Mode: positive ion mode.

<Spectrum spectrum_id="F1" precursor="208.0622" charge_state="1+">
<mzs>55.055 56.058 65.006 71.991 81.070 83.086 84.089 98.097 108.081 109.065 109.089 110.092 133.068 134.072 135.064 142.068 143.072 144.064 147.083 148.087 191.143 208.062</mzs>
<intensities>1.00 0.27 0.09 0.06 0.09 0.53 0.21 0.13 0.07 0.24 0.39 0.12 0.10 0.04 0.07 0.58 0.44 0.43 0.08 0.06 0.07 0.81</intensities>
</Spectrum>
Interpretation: Small ions: 148.087 C8H10N3+, 109.065 C7H9O+, 81.070 C6H9+. RT 388 s.

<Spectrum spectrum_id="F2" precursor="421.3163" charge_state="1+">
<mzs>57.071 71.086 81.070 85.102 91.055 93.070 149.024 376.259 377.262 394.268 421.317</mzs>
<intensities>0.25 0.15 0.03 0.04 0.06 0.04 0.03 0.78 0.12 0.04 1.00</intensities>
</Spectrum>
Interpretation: Ion formula probably C23H41N4O3+. RT 512 s.
Assigned peaks: 57.071: C4H9+; 71.086: C5H11+; 81.070: C6H9+; 85.102: C6H13+; 91.055: C7H7+; 93.070: C7H9+; 149.024: C8H5O3+; 376.259: C21H34N3O3+ (C2H7N lost); 421.317: precursor

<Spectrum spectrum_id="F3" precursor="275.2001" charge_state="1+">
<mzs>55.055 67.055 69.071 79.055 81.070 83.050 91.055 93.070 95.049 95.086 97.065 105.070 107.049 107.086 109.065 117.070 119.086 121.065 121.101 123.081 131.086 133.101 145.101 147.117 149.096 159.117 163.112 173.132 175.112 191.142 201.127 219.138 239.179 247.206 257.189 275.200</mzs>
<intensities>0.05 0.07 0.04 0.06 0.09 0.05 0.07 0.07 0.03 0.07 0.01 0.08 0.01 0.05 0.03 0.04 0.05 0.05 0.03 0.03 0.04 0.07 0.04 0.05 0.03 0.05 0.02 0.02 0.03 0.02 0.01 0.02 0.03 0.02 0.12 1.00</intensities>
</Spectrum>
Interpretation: The ion is C18H27O2+. Likely class: Fatty Acyls. RT 570 s.
Assigned peaks: 55.055: C4H7+; 67.055: C5H7+; 69.071: C5H9+; 79.055: C6H7+ (C12H20O2 lost); 81.070: C6H9+ (C12H18O2 lost); 83.050: C5H7O+ (C13H20O lost); 91.055: C7H7+ (C11H20O2 lost); 93.070: C7H9+ (C11H18O2 lost); 95.049: C6H7O+ (C12H20O lost); 95.086: C7H11+ (C11H16O2 lost); 97.065: C6H9O+ (C12H18O lost); 105.070: C8H9+ (C10H18O2 lost); 107.049: C7H7O+ (C11H20O lost); 107.086: C8H11+ (C10H16O2 lost); 109.065: C7H9O+ (C11H18O lost); 117.070: C9H9+ (C9H18O2 lost); 119.086: C9H11+ (C9H16O2 lost); 121.065: C8H9O+ (C10H18O lost); 121.101: C9H13+ (C9H14O2 lost); 123.081: C8H11O+ (C10H16O lost); 131.086: C10H11+ (C8H16O2 lost); 133.101: C10H13+ (C8H14O2 lost); 145.101: C11H13+ (C7H14O2 lost); 147.117: C11H15+ (C7H12O2 lost); 149.096: C10H13O+ (C8H14O lost); 159.117: C12H15+ (C6H12O2 lost); 163.112: C11H15O+ (C7H12O lost); 173.132: C13H17+ (C5H10O2 lost); 175.112: C12H15O+ (C6H12O lost); 201.127: C14H17O+ (C4H10O lost); 219.138: C14H19O2+ (C4H8 lost); 239.179: C18H23+ (2 H2O lost); 247.206: C17H27O+ (CO lost); 275.200: precursor

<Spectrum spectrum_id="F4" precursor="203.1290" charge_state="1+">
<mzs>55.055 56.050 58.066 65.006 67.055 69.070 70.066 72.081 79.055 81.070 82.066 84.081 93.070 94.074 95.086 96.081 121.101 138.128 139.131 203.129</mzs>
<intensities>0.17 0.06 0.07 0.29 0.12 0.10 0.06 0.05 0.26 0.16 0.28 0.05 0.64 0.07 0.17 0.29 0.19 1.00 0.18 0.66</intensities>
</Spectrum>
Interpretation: Likely 9-methanesulfinylnonanenitrile, C[S+]([O-])CCCCCCCCC#N (C10H19NOS, [M+H]+). Likely class: Sulfoxides. The selected precursor is its M+1 isotope peak. RT 355 s.

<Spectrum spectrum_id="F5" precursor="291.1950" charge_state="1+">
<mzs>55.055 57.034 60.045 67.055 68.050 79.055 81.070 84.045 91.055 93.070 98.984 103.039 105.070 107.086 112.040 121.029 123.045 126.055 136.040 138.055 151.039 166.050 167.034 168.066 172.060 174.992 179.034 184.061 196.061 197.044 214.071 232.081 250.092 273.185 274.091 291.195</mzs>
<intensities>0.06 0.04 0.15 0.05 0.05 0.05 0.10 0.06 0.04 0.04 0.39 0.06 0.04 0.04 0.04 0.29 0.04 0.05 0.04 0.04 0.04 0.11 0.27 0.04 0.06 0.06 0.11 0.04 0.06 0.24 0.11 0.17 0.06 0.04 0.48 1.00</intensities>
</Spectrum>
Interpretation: Ion formula probably C18H27O3+. Much of the strong signal is not assigned to this ion. RT 564 s.

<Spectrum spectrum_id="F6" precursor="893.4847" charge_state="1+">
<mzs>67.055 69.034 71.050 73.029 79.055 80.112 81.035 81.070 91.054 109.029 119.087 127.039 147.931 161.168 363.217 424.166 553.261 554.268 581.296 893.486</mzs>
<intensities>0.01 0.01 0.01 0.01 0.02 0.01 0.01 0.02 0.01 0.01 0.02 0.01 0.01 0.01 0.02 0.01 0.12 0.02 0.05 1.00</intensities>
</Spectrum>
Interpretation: Ion formula probably C45H74NaO16+. RT 541 s.
Assigned peaks: 67.055: C5H7+; 69.034: C4H5O+; 71.050: C4H7O+; 73.029: C3H5O2+; 79.055: C6H7+; 81.070: C6H9+; 91.054: C7H7+; 109.029: C6H5O2+; 119.087: C9H11+; 127.039: C6H7O3+; 363.217: C21H31O5+; 553.261: C26H42NaO11+; 893.486: precursor

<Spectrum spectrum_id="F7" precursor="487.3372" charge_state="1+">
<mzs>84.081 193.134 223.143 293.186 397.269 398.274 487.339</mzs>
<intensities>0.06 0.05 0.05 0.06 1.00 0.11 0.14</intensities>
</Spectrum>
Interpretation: Candidate ion formulas, none certain: C25H47N2O7+ (68% of fragment height). Assuming C25H47N2O7+: assigned ions: 397.269 C21H37N2O5+, 193.134 C11H17N2O+, 84.081 C5H10N+. RT 626 s.

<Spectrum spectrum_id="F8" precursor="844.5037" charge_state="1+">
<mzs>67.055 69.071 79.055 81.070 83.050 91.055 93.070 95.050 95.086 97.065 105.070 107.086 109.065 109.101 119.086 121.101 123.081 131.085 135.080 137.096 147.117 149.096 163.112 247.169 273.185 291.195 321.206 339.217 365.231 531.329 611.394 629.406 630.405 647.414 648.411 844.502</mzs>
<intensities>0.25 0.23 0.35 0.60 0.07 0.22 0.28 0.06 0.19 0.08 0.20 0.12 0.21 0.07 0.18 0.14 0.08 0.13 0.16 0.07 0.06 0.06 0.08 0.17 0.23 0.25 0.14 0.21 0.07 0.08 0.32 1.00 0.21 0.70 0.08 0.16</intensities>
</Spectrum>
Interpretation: C43H74NO15+; most likely C43H70O15 as [M+NH4]+. No structure assigned. RT 526 s.
Assigned peaks: 67.055: C5H7+; 69.071: C5H9+; 79.055: C6H7+; 81.070: C6H9+; 83.050: C5H7O+; 91.055: C7H7+; 93.070: C7H9+; 95.050: C6H7O+; 95.086: C7H11+; 97.065: C6H9O+; 105.070: C8H9+; 107.086: C8H11+; 109.065: C7H9O+; 109.101: C8H13+; 119.086: C9H11+; 121.101: C9H13+; 123.081: C8H11O+; 131.085: C10H11+; 135.080: C9H11O+; 137.096: C9H13O+; 147.117: C11H15+; 149.096: C10H13O+; 163.112: C11H15O+; 247.169: C16H23O2+; 273.185: C18H25O2+; 291.195: C18H27O3+; 321.206: C19H29O4+; 339.217: C19H31O5+; 648.411: C36H58NO9+ (C7H16O6 lost); 844.502: precursor

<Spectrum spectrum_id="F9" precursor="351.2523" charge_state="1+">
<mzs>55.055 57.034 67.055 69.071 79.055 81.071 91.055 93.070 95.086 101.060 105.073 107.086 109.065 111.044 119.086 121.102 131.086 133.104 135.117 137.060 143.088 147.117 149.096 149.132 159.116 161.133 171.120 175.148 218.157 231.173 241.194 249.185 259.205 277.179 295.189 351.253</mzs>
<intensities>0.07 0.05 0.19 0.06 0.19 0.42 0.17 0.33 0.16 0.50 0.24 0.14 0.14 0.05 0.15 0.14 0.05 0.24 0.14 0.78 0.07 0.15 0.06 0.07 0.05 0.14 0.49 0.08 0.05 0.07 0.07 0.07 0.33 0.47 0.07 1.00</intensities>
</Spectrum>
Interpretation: A weak lead: MG 18:4, C21H34O4, [M+H]+. RT 468 s.
Assigned peaks: 55.055: C4H7+; 57.034: C3H5O+; 67.055: C5H7+; 69.071: C5H9+; 79.055: C6H7+; 81.071: C6H9+; 91.055: C7H7+; 93.070: C7H9+; 95.086: C7H11+; 101.060: C5H9O2+; 107.086: C8H11+; 109.065: C7H9O+; 111.044: C6H7O2+; 119.086: C9H11+; 121.102: C9H13+; 131.086: C10H11+; 135.117: C10H15+; 137.060: C8H9O2+; 147.117: C11H15+; 149.096: C10H13O+; 149.132: C11H17+; 159.116: C12H15+ (C9H20O4 lost); 161.133: C12H17+ (C9H18O4 lost); 175.148: C13H19+ (C8H16O4 lost); 249.185: C16H25O2+ (C5H10O2 lost); 259.205: C18H27O+ (C3H8O3 lost); 351.253: precursor

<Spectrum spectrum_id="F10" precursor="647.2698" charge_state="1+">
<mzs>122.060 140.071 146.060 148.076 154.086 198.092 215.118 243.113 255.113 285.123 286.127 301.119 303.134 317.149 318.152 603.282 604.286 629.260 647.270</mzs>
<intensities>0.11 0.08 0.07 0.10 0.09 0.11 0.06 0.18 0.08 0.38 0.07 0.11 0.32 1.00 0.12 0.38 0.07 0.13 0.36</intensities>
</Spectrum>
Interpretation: Ion formula probably C34H39N4O9+. Likely class: Tetrapyrroles and derivatives. RT 380 s.
Assigned peaks: 122.060: C7H8NO+; 140.071: C7H10NO2+; 146.060: C9H8NO+; 148.076: C9H10NO+; 154.086: C8H12NO2+; 198.092: C13H12NO+; 215.118: C13H15N2O+; 243.113: C14H15N2O2+; 255.113: C15H15N2O2+; 285.123: C16H17N2O3+; 301.119: C16H17N2O4+; 303.134: C16H19N2O4+; 317.149: C17H21N2O4+; 603.282: C33H39N4O7+ (CO2 lost); 629.260: C34H37N4O8+ (H2O lost); 647.270: precursor

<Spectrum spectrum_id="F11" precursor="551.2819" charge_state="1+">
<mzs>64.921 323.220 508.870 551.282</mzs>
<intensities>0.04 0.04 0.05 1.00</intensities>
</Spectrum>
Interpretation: Ion formula probably C27H44NaO10+. Another ion of the same compound would help confirm this. RT 452 s.

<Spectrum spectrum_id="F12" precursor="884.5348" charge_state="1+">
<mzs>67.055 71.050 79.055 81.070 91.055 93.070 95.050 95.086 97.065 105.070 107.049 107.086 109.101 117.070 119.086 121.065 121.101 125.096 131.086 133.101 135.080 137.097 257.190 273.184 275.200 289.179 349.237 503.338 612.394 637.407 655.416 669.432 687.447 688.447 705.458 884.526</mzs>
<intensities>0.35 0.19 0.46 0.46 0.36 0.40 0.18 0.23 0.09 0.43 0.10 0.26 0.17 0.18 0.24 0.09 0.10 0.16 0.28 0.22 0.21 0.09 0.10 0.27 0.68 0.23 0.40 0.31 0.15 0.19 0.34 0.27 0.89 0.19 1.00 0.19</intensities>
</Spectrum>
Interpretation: Ion formula probably C46H78NO15+. RT 638 s.
Assigned peaks: 67.055: C5H7+; 71.050: C4H7O+; 79.055: C6H7+; 81.070: C6H9+; 91.055: C7H7+; 93.070: C7H9+; 95.050: C6H7O+; 95.086: C7H11+; 97.065: C6H9O+; 105.070: C8H9+; 107.049: C7H7O+; 107.086: C8H11+; 109.101: C8H13+; 117.070: C9H9+; 119.086: C9H11+; 121.065: C8H9O+; 121.101: C9H13+; 125.096: C8H13O+; 131.086: C10H11+; 133.101: C10H13+; 135.080: C9H11O+; 137.097: C9H13O+; 257.190: C18H25O+; 275.200: C18H27O2+; 349.237: C21H33O4+; 503.338: C30H47O6+; 687.447: C40H63O9+ (C6H15NO6 lost); 688.447: C32H66NO14+ (C14H12O lost); 705.458: C40H65O10+ (C6H13NO5 lost)

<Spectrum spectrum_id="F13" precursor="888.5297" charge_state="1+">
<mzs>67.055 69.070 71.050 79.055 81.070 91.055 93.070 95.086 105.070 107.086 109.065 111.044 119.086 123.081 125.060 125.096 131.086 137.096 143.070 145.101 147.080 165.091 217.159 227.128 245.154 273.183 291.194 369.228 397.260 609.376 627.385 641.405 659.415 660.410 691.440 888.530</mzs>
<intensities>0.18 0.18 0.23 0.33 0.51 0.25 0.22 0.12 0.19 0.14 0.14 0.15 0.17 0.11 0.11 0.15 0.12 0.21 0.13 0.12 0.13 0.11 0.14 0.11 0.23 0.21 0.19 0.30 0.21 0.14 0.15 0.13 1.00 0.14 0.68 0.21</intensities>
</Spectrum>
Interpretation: Small ions: 145.101 C11H13+, 143.070 C7H11O3+, 137.096 C9H13O+, 131.086 C10H11+, 125.096 C8H13O+, 125.060 C7H9O2+, 123.081 C8H11O+, 119.086 C9H11+, 111.044 C6H7O2+, 109.065 C7H9O+, 107.086 C8H11+, 105.070 C8H9+, 95.086 C7H11+, 93.070 C7H9+, 91.055 C7H7+, 81.070 C6H9+, 79.055 C6H7+, 71.050 C4H7O+, 69.070 C5H9+. RT 540 s.

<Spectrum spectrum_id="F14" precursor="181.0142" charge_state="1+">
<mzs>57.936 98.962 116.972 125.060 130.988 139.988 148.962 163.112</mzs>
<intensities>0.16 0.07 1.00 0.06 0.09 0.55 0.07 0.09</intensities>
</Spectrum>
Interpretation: Likely inorganic or metal-containing ion. RT 494 s.

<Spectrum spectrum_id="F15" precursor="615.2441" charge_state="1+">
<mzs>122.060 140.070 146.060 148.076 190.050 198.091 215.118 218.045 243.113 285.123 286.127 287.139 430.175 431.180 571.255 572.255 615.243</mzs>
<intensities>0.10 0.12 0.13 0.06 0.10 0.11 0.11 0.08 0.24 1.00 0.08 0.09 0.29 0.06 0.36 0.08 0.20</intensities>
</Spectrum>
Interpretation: Ion formula probably C33H35N4O8+. RT 382 s.
Assigned peaks: 122.060: C7H8NO+; 140.070: C7H10NO2+; 146.060: C9H8NO+; 148.076: C9H10NO+; 190.050: C10H8NO3+; 198.091: C13H12NO+; 215.118: C13H15N2O+; 218.045: C11H8NO4+; 243.113: C14H15N2O2+; 285.123: C16H17N2O3+; 287.139: C16H19N2O3+; 430.175: C25H24N3O4+ (C8H11NO4 lost); 571.255: C32H35N4O6+ (CO2 lost); 615.243: precursor

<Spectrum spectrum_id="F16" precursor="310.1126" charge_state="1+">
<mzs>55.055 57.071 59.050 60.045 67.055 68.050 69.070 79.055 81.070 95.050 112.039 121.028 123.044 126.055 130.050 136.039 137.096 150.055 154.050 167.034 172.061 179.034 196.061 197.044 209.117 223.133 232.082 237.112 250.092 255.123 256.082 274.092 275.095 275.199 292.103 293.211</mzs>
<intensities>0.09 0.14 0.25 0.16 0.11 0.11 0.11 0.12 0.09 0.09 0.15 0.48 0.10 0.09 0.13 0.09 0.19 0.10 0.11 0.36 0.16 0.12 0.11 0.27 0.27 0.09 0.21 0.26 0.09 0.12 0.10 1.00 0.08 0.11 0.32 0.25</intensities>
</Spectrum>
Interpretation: Likely N-acetylneuraminate, CC(=O)NC1C(O)CC(O)(C(=O)O)OC1C(O)C(O)CO or a close isomer (C11H19NO9, [M+H]+). Likely class: Organooxygen compounds. RT 506 s.
Chance of each structure for C11H19NO9 [M+H]+: N-acetylneuraminate, CC(=O)NC1C(O)CC(O)(C(=O)O)OC1C(O)C(O)CO (0.29); Aceneuramic acid, CC(=O)NC(C(O)CC(=O)C(=O)O)C(O)C(O)C(O)CO (0.08); CC(=O)NC(C(O)C(O)CO)C1OC(O)(C(=O)O)CC1O (0.04); CC(=O)NC1C(O)CC2(OC1C(O)C(O)CO)OC2(O)O (0.03); none of these (0.56)
Assigned peaks: 55.055: C4H7+; 57.071: C4H9+; 59.050: C3H7O+; 60.045: C2H6NO+; 67.055: C5H7+; 68.050: C4H6N+; 69.070: C5H9+; 79.055: C6H7+; 81.070: C6H9+; 95.050: C6H7O+; 112.039: C5H6NO2+ (C6H14O7 lost); 121.028: C7H5O2+ (C4H15NO7 lost); 123.044: C7H7O2+ (C4H13NO7 lost); 126.055: C6H8NO2+ (C5H12O7 lost); 130.050: C5H8NO3+ (C6H12O6 lost); 136.039: C7H6NO2+ (C4H14O7 lost); 137.096: C9H13O+ (C2H7NO8 lost); 150.055: C8H8NO2+ (C3H12O7 lost); 154.050: C7H8NO3+ (C4H12O6 lost); 167.034: C8H7O4+ (C3H13NO5 lost); 172.061: C7H10NO4+ (C4H10O5 lost); 179.034: C9H7O4+ (C2H13NO5 lost); 196.061: C9H10NO4+ (C2H10O5 lost); 197.044: C9H9O5+ (C2H11NO4 lost); 232.082: C9H14NO6+ (C2H6O3 lost); 250.092: C9H16NO7+ (C2H4O2 lost); 256.082: C11H14NO6+ (3 H2O lost); 274.092: C11H16NO7+ (2 H2O lost); 292.103: C11H18NO8+ (H2O lost)

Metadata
Run type: pooled QC
Study: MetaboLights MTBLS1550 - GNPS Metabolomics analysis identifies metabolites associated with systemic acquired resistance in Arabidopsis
